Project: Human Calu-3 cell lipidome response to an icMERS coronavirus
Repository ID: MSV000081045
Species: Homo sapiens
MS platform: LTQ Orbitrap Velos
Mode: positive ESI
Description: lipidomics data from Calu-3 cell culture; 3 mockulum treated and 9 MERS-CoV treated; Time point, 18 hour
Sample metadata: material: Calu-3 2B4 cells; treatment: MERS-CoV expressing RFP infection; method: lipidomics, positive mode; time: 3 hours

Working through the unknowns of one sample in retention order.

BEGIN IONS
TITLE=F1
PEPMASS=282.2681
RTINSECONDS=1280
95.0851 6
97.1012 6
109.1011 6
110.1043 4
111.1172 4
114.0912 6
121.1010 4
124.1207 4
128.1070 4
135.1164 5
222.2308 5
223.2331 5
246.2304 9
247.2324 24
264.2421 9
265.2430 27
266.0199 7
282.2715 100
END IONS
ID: Mass differences fit NH3 to 265.2430, H2O + NH3 to 247.2324. No formula scored well. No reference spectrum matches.

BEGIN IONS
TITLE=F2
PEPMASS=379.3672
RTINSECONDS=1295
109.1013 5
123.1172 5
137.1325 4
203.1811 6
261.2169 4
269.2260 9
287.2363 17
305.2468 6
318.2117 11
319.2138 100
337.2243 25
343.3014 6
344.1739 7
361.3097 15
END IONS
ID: Best ion formula, uncertain: C24H47N2O+. A better scan would help confirm this.

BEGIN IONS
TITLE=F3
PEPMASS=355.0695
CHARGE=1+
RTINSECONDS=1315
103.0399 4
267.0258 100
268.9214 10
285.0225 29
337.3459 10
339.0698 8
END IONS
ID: Likely siloxane background ion. A better scan would help confirm this. Estimated probability 0.93.
